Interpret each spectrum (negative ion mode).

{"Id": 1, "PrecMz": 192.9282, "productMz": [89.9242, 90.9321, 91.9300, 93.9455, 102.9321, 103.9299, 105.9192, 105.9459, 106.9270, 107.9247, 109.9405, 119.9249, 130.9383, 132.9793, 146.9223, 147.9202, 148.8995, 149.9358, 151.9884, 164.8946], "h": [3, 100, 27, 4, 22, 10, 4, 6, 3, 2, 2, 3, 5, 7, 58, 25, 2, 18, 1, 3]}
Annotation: Reads as inorganic or metal-containing ion. Elutes at 14.1 min. CE 21.5.

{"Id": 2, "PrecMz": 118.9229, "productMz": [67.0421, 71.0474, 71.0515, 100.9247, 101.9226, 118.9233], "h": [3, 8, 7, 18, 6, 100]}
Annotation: Reads as inorganic or metal-containing ion. This scan alone may not settle the call. The spectrum may be mixed. Elutes at 14.1 min. CE 21.5.

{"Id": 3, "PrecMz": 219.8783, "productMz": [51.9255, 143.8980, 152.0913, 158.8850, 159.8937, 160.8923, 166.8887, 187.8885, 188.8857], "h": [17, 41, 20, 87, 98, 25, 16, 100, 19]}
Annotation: Reads as inorganic or metal-containing ion. Elutes at 14.1 min. CE 21.5.

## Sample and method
Sample origin: Solanum lycopersicum
Acquired on: Thermo Q Exactive Plus Orbitrap
Preparation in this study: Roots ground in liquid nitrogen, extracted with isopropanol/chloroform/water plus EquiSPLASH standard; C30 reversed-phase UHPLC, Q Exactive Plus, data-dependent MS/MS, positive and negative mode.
Treatment: control (no waterlogging)
Strain: Moneymaker
Extract: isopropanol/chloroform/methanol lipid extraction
Method: C30 reversed phase, negative mode
Material: roots
Data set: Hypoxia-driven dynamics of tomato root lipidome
